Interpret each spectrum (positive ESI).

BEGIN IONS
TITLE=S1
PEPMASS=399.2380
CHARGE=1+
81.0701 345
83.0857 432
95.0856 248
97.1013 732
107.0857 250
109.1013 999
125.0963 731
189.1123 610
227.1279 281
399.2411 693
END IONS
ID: Ranked ion formulas (unconfirmed): C21H35O7+ (score 0.89, explains 97%). Assuming C21H35O7+: fragments: 227.1279 C12H19O4+, 189.1123 C9H17O4+, 125.0963 C8H13O+, 109.1013 C8H13+, 107.0857 C8H11+, 97.1013 C7H13+, 95.0856 C7H11+, 83.0857 C6H11+, 81.0701 C6H9+. It comes off at 10.7 min.

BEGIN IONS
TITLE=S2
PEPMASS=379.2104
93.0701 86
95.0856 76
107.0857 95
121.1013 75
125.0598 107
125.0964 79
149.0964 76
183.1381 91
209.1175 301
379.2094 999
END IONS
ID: Best ion formula, uncertain: C19H32NaO6+. This ion alone may not settle the call. Confidence 0.58. It comes off at 10.7 min.
Annotated peaks: m/z 93.0701 C7H9+; m/z 95.0856 C7H11+; m/z 107.0857 C8H11+; m/z 121.1013 C9H13+; m/z 125.0598 C7H9O2+; m/z 125.0964 C8H13O+; m/z 149.0964 C10H13O+; m/z 183.1381 C11H19O2+; m/z 209.1175 C12H17O3+; m/z 379.2094 precursor

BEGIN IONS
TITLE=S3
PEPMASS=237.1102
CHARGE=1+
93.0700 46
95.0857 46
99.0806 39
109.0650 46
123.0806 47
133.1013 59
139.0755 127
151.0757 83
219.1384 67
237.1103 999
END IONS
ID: Best ion formula, uncertain: C11H18NaO4+. This spectrum alone may not be enough to confirm it. Confidence 0.68. It comes off at 9.6 min.
Annotated peaks: m/z 93.0700 C7H9+; m/z 95.0857 C7H11+; m/z 99.0806 C6H11O+; m/z 109.0650 C7H9O+; m/z 123.0806 C8H11O+; m/z 133.1013 C10H13+; m/z 139.0755 C8H11O2+ loss of C3H7NaO2; m/z 151.0757 C9H11O2+ loss of C2H7NaO2; m/z 237.1103 precursor

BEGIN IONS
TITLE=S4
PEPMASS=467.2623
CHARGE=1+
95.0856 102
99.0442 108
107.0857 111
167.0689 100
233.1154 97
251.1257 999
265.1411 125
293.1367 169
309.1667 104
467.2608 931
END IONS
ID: Best ion formula, uncertain: C23H40NaO8+. This spectrum alone may not be enough to confirm it. Confidence 0.55. It comes off at 9.9 min.
Annotated peaks: m/z 95.0856 C7H11+; m/z 99.0442 C5H7O2+; m/z 107.0857 C8H11+; m/z 167.0689 C7H12NaO3+; m/z 233.1154 C12H18NaO3+; m/z 251.1257 C12H20NaO4+; m/z 265.1411 C13H22NaO4+; m/z 293.1367 C14H22NaO5+; m/z 309.1667 C15H26NaO5+; m/z 467.2608 precursor

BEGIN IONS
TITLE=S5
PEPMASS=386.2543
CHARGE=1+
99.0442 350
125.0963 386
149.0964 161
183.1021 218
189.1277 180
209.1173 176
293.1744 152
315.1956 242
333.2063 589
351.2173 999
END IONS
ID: Best ion formula, uncertain: C20H36NO6+. Confidence 0.85. It comes off at 10.0 min.
Annotated peaks: m/z 99.0442 C5H7O2+; m/z 125.0963 C8H13O+; m/z 149.0964 C10H13O+; m/z 183.1021 C10H15O3+; m/z 189.1277 C13H17O+; m/z 209.1173 C12H17O3+; m/z 293.1744 C17H25O4+ loss of C3H11NO2; m/z 315.1956 C20H27O3+ loss of H9NO3; m/z 333.2063 C20H29O4+ loss of 2 H2O + NH3; m/z 351.2173 C20H31O5+ loss of H2O + NH3

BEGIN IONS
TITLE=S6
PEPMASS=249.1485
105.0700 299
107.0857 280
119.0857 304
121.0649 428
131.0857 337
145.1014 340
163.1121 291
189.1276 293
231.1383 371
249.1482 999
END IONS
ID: Composition C15H21O3+; not identified further. This scan alone may not settle the call. Confidence 0.97. It comes off at 10.2 min.
Annotated peaks: m/z 105.0700 C8H9+; m/z 107.0857 C8H11+; m/z 119.0857 C9H11+; m/z 121.0649 C8H9O+; m/z 131.0857 C10H11+; m/z 145.1014 C11H13+; m/z 163.1121 C11H15O+ loss of C4H6O2; m/z 189.1276 C13H17O+ loss of C2H4O2; m/z 231.1383 C15H19O2+ loss of H2O; m/z 249.1482 precursor

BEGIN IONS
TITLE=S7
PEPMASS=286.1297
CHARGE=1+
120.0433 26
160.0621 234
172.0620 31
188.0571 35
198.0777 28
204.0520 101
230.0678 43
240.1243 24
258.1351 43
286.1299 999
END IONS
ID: Precursor loses CO to 258.1351, CH2O2 to 240.1243, C4H8 to 230.0678. Ranked ion formulas (unconfirmed): C14H16N5O2+ (score 0.72, explains 100%). Top candidate: [M+H]+ of C14H15N5O2. Assuming C14H16N5O2+: peaks explained: 258.1351 C13H16N5O+, 240.1243 C13H14N5+, 230.0678 C10H8N5O2+, 204.0520 C8H6N5O2+, 198.0777 C10H8N5+, 188.0571 C8H6N5O+, 172.0620 C8H6N5+, 160.0621 C7H6N5+. It comes off at 10.4 min.

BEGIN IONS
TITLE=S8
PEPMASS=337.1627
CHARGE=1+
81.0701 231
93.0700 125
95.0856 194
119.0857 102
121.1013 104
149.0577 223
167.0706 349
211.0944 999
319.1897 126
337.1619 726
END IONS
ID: Likely formula C16H26O6 ([M+Na]+, ion C16H26NaO6+). Confidence 0.83. It comes off at 10.3 min.
Annotated peaks: m/z 81.0701 C6H9+; m/z 93.0700 C7H9+; m/z 95.0856 C7H11+; m/z 119.0857 C9H11+; m/z 121.1013 C9H13+; m/z 149.0577 C7H10NaO2+; m/z 167.0706 C9H11O3+; m/z 211.0944 C9H16NaO4+; m/z 337.1619 precursor

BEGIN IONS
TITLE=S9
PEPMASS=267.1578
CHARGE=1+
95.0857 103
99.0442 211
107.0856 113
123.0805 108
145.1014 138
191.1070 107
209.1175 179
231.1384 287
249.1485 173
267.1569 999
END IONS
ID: Precursor loses H2O to 249.1485. Low-mass fragments fit 145.1014 C11H13+, 123.0805 C8H11O+, 107.0856 C8H11+, 99.0442 C5H7O2+, 95.0857 C7H11+. It comes off at 10.4 min.

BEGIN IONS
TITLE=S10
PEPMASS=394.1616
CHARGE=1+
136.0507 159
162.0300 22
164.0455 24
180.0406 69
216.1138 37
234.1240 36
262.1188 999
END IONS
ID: Precursor loses C5H8O4 to 262.1188. Ranked ion formulas (unconfirmed): C18H24N3O7+ (score 0.78, explains 100%). Top candidate: [M+H]+ of C18H23N3O7. Assuming C18H24N3O7+: peaks explained: 262.1188 C13H16N3O3+, 180.0406 C7H6N3O3+, 136.0507 C6H6N3O+. It comes off at 9.7 min.

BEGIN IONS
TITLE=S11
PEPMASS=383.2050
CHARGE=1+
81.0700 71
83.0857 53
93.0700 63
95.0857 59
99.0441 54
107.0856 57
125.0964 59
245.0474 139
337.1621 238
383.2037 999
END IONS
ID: Best ion formula, uncertain: C18H32NaO7+. This ion alone may not settle the call. Confidence 0.57. It comes off at 10.2 min.
Annotated peaks: m/z 81.0700 C6H9+; m/z 83.0857 C6H11+; m/z 93.0700 C7H9+; m/z 95.0857 C7H11+; m/z 99.0441 C5H7O2+; m/z 107.0856 C8H11+; m/z 125.0964 C8H13O+; m/z 337.1621 C16H26NaO6+ loss of C2H6O; m/z 383.2037 precursor

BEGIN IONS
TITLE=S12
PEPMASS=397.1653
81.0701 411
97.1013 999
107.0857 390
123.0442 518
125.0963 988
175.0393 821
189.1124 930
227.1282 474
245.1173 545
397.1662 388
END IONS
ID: Best ion formula, uncertain: C23H25O6+. Confidence 0.56. It comes off at 10.0 min.
Annotated peaks: m/z 81.0701 C6H9+; m/z 97.1013 C7H13+; m/z 107.0857 C8H11+; m/z 123.0442 C7H7O2+; m/z 125.0963 C8H13O+; m/z 175.0393 C10H7O3+; m/z 189.1124 C9H17O4+; m/z 227.1282 C12H19O4+; m/z 245.1173 C15H17O3+; m/z 397.1662 precursor

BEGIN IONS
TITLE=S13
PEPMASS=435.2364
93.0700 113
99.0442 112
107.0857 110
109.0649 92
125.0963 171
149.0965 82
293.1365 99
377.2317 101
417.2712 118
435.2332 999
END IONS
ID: Low-mass fragments fit 149.0965 C10H13O+, 125.0963 C8H13O+, 109.0649 C7H9O+, 107.0857 C8H11+, 99.0442 C5H7O2+, 93.0700 C7H9+. It comes off at 10.2 min.

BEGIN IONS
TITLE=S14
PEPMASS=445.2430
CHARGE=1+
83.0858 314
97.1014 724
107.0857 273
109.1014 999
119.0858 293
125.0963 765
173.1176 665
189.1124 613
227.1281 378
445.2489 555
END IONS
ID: Ranked ion formulas (unconfirmed): C22H37O9+ (score 0.86, explains 97%). Assuming C22H37O9+: main product ions: 227.1281 C12H19O4+, 189.1124 C9H17O4+, 173.1176 C9H17O3+, 125.0963 C8H13O+, 119.0858 C9H11+, 109.1014 C8H13+, 107.0857 C8H11+, 97.1014 C7H13+, 83.0858 C6H11+. It comes off at 10.1 min.

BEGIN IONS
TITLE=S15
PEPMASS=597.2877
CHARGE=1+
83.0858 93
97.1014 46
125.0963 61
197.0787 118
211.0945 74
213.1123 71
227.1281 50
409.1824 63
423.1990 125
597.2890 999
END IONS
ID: Best ion formula, uncertain: C28H46NaO12+. It comes off at 10.6 min.
Annotated peaks: m/z 83.0858 C6H11+; m/z 97.1014 C7H13+; m/z 125.0963 C8H13O+; m/z 197.0787 C8H14NaO4+; m/z 211.0945 C9H16NaO4+; m/z 213.1123 C11H17O4+; m/z 227.1281 C12H19O4+; m/z 409.1824 C19H30NaO8+; m/z 423.1990 C20H32NaO8+; m/z 597.2890 precursor

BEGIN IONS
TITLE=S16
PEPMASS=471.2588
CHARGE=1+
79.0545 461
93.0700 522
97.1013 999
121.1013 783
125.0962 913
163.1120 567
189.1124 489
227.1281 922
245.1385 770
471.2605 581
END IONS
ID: Likely formula C24H38O9 ([M+H]+, ion C24H39O9+). Confidence 0.77. It comes off at 9.9 min.
Annotated peaks: m/z 79.0545 C6H7+; m/z 93.0700 C7H9+; m/z 97.1013 C7H13+; m/z 121.1013 C9H13+; m/z 125.0962 C8H13O+; m/z 163.1120 C11H15O+; m/z 189.1124 C9H17O4+; m/z 227.1281 C12H19O4+; m/z 245.1385 C12H21O5+; m/z 471.2605 precursor

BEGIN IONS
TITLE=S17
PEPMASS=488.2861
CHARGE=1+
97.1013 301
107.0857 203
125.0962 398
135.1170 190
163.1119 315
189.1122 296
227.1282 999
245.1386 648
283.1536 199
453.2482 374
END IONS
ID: Best ion formula, uncertain: C24H42NO9+. This ion alone may not settle the call. Confidence 0.62. It comes off at 10.5 min.
Annotated peaks: m/z 97.1013 C7H13+; m/z 107.0857 C8H11+; m/z 125.0962 C8H13O+; m/z 135.1170 C10H15+; m/z 163.1119 C11H15O+; m/z 189.1122 C9H17O4+; m/z 227.1282 C12H19O4+; m/z 245.1386 C12H21O5+; m/z 283.1536 C15H23O5+; m/z 453.2482 C24H37O8+ loss of H2O + NH3

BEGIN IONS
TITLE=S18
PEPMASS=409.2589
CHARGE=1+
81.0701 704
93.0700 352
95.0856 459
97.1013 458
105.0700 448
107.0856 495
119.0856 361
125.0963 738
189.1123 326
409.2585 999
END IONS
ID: Best ion formula, uncertain: C23H37O6+. This spectrum alone may not be enough to confirm it. Confidence 0.56. It comes off at 10.6 min.
Annotated peaks: m/z 81.0701 C6H9+; m/z 93.0700 C7H9+; m/z 95.0856 C7H11+; m/z 97.1013 C7H13+; m/z 105.0700 C8H9+; m/z 107.0856 C8H11+; m/z 119.0856 C9H11+; m/z 125.0963 C8H13O+; m/z 189.1123 C9H17O4+; m/z 409.2585 precursor

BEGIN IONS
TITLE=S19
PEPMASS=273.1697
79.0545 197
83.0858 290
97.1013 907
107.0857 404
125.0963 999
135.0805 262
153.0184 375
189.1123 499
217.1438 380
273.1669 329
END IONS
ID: Likely formula C14H24O5 ([M+H]+, ion C14H25O5+). Confidence 0.80. It comes off at 9.8 min.
Annotated peaks: m/z 79.0545 C6H7+; m/z 83.0858 C6H11+; m/z 97.1013 C7H13+; m/z 107.0857 C8H11+; m/z 125.0963 C8H13O+; m/z 135.0805 C9H11O+; m/z 189.1123 C9H17O4+ loss of C5H8O; m/z 217.1438 C11H21O4+ loss of C3H4O; m/z 273.1669 precursor

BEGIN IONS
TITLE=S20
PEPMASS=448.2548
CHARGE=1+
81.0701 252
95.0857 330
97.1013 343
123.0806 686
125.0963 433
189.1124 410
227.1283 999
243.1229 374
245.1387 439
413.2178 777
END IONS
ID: Best ion formula, uncertain: C21H38NO9+. It comes off at 9.8 min.
Annotated peaks: m/z 81.0701 C6H9+; m/z 95.0857 C7H11+; m/z 97.1013 C7H13+; m/z 123.0806 C8H11O+; m/z 125.0963 C8H13O+; m/z 189.1124 C9H17O4+; m/z 227.1283 C12H19O4+; m/z 243.1229 C12H19O5+; m/z 245.1387 C12H21O5+; m/z 413.2178 C21H33O8+ loss of H2O + NH3

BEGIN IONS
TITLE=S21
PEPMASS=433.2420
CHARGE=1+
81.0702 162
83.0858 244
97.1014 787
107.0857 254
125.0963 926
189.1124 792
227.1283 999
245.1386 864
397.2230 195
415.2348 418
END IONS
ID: Likely magnesium adduct ion: MgC18H39N3O5S+. Confidence 0.54. It comes off at 10.0 min.

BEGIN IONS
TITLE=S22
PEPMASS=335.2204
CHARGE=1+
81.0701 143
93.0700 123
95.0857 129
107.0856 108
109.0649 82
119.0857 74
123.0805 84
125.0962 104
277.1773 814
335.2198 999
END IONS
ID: Low-mass fragments fit 125.0962 C8H13O+, 123.0805 C8H11O+, 119.0857 C9H11+, 109.0649 C7H9O+, 107.0856 C8H11+, 95.0857 C7H11+, 93.0700 C7H9+, 81.0701 C6H9+. Ranked ion formulas (unconfirmed): C18H32NaO4+ (score 0.09, explains 96%). It comes off at 9.7 min.

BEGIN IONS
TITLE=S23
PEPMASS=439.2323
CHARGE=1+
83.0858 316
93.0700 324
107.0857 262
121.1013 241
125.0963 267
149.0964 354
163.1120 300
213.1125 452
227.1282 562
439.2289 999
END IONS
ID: Best ion formula, uncertain: C21H36NaO8+. This ion alone may not settle the call. Confidence 0.51. It comes off at 10.2 min.
Annotated peaks: m/z 83.0858 C6H11+; m/z 93.0700 C7H9+; m/z 107.0857 C8H11+; m/z 121.1013 C9H13+; m/z 125.0963 C8H13O+; m/z 149.0964 C10H13O+; m/z 163.1120 C11H15O+; m/z 213.1125 C11H17O4+; m/z 227.1282 C12H19O4+; m/z 439.2289 precursor

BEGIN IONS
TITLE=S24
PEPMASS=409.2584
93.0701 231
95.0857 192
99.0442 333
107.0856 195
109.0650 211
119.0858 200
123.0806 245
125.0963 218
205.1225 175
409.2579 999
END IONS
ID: Best ion formula, uncertain: C23H37O6+. This spectrum alone may not be enough to confirm it. Confidence 0.61. It comes off at 10.3 min.
Annotated peaks: m/z 93.0701 C7H9+; m/z 95.0857 C7H11+; m/z 99.0442 C5H7O2+; m/z 107.0856 C8H11+; m/z 109.0650 C7H9O+; m/z 119.0858 C9H11+; m/z 123.0806 C8H11O+; m/z 125.0963 C8H13O+; m/z 205.1225 C13H17O2+; m/z 409.2579 precursor

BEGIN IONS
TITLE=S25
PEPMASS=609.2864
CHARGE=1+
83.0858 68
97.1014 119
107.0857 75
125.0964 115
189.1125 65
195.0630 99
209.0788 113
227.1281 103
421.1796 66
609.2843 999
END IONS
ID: Low-mass fragments fit 125.0964 C8H13O+, 107.0857 C8H11+, 97.1014 C7H13+, 83.0858 C6H11+. It comes off at 10.7 min.

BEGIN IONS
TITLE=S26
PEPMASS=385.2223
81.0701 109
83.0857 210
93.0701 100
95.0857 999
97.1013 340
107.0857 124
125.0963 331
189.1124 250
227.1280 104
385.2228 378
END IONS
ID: Ranked ion formulas (unconfirmed): C20H33O7+ (score 0.89, explains 100%). Assuming C20H33O7+: fragments: 227.1280 C12H19O4+, 189.1124 C9H17O4+, 125.0963 C8H13O+, 107.0857 C8H11+, 97.1013 C7H13+, 95.0857 C7H11+, 93.0701 C7H9+, 83.0857 C6H11+, 81.0701 C6H9+. It comes off at 10.1 min.

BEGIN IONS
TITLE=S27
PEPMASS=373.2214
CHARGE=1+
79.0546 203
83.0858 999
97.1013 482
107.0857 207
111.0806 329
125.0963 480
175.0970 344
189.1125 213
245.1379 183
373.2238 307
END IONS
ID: Best ion formula, uncertain: C19H33O7+. This scan alone may not settle the call. Confidence 0.76. It comes off at 9.7 min.
Annotated peaks: m/z 79.0546 C6H7+; m/z 83.0858 C6H11+; m/z 97.1013 C7H13+; m/z 107.0857 C8H11+; m/z 111.0806 C7H11O+; m/z 125.0963 C8H13O+; m/z 175.0970 C8H15O4+; m/z 189.1125 C9H17O4+; m/z 245.1379 C12H21O5+; m/z 373.2238 precursor

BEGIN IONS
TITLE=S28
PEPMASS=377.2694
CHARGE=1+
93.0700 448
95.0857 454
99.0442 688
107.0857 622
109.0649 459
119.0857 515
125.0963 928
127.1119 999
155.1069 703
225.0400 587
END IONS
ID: Best ion formula, uncertain: C23H37O4+. This scan alone may not settle the call. Confidence 0.68. It comes off at 10.0 min.
Annotated peaks: m/z 93.0700 C7H9+; m/z 95.0857 C7H11+; m/z 99.0442 C5H7O2+; m/z 107.0857 C8H11+; m/z 109.0649 C7H9O+; m/z 119.0857 C9H11+; m/z 125.0963 C8H13O+; m/z 127.1119 C8H15O+; m/z 155.1069 C9H15O2+

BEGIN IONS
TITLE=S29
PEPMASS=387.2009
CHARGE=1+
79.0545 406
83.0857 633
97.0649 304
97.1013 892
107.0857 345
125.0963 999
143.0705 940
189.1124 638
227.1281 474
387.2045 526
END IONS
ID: Ranked ion formulas (unconfirmed): C19H31O8+ (score 0.76, explains 100%). Assuming C19H31O8+: peaks explained: 227.1281 C12H19O4+, 189.1124 C9H17O4+, 143.0705 C7H11O3+, 125.0963 C8H13O+, 107.0857 C8H11+, 97.1013 C7H13+, 97.0649 C6H9O+, 83.0857 C6H11+, 79.0545 C6H7+. It comes off at 10.7 min.

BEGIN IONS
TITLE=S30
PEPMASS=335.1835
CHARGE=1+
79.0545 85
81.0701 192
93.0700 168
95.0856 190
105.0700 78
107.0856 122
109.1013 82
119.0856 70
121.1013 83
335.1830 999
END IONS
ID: Best ion formula, uncertain: C17H28NaO5+. Confidence 0.59. It comes off at 10.4 min.
Annotated peaks: m/z 79.0545 C6H7+; m/z 81.0701 C6H9+; m/z 93.0700 C7H9+; m/z 95.0856 C7H11+; m/z 105.0700 C8H9+; m/z 107.0856 C8H11+; m/z 109.1013 C8H13+; m/z 119.0856 C9H11+; m/z 121.1013 C9H13+; m/z 335.1830 precursor

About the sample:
Species: Solanum lycopersicum
Mass spectrometer: Q Exactive
Sample metadata: material: Seed; method: Scherzo column, positive ESI, Q Exactive; extract: methanol-water (1:1)
Title: Tomato Endophyte Positive Mode
Accession: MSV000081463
